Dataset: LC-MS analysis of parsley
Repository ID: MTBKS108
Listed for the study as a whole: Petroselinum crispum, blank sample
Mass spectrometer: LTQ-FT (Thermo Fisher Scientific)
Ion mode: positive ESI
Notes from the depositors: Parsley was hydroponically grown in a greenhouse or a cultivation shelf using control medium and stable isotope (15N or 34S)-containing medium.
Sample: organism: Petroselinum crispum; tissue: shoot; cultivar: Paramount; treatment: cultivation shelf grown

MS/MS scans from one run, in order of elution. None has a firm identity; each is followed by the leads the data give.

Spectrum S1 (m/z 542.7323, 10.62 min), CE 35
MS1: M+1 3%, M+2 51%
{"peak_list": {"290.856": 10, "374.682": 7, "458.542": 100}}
Likely inorganic or metal-containing ion. This scan alone may not settle the call. (p = 0.78)

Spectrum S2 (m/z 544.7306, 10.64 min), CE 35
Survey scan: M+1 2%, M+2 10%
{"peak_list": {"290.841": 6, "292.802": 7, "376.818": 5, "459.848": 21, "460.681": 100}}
Likely inorganic or metal-containing ion. (p = 0.65)

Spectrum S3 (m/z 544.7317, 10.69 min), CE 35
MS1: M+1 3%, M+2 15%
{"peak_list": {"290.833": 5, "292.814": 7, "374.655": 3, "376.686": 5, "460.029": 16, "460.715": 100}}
Likely inorganic or metal-containing ion. (p = 0.65)

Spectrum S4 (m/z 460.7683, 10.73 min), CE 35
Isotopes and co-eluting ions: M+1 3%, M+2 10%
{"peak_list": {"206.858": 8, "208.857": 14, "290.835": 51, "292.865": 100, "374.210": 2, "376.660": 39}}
Likely inorganic or metal-containing ion. (p = 0.65)

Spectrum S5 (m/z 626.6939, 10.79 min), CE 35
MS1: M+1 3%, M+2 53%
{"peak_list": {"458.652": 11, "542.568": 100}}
Likely inorganic or metal-containing ion. (p = 0.65)

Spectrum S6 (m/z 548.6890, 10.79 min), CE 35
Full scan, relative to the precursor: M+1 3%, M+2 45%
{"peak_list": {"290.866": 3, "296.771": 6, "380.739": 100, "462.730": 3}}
Likely inorganic or metal-containing ion. (p = 0.65)

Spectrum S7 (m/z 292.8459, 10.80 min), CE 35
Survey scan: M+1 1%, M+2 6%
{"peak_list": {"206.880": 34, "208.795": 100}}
Likely inorganic or metal-containing ion. (p = 0.65)

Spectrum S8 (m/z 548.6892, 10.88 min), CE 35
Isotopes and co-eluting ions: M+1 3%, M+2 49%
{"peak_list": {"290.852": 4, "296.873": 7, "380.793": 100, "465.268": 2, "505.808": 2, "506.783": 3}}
Likely inorganic or metal-containing ion. (p = 0.65)

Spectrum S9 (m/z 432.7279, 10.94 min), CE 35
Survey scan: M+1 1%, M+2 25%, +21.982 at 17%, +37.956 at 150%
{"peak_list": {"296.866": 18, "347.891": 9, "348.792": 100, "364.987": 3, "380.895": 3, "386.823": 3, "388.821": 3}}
Likely inorganic or metal-containing ion. (p = 0.65)

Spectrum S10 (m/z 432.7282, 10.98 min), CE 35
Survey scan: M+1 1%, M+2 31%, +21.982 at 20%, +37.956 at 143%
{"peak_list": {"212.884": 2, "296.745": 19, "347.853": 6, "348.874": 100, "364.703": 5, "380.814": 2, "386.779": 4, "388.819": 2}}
Likely inorganic or metal-containing ion. (p = 0.65)

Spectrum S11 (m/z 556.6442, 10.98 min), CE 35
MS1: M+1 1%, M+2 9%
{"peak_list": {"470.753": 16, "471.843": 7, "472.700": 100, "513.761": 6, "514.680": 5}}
Likely inorganic or metal-containing ion. (p = 0.65)

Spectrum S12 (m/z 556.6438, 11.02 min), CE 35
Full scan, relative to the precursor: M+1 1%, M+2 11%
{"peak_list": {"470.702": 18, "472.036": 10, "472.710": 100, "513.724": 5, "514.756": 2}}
Likely inorganic or metal-containing ion. (p = 0.65)

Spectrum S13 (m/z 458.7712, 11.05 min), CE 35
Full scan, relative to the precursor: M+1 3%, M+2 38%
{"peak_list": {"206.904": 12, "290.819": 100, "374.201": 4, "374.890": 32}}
Likely inorganic or metal-containing ion. (p = 0.65)

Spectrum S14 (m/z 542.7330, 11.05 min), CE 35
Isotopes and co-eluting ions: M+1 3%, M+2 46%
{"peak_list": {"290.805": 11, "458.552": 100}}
Likely inorganic or metal-containing ion. This scan alone may not settle the call. (p = 0.78)

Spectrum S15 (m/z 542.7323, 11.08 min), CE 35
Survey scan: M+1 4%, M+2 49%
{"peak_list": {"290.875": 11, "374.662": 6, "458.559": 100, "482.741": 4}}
Likely inorganic or metal-containing ion. (p = 0.80)
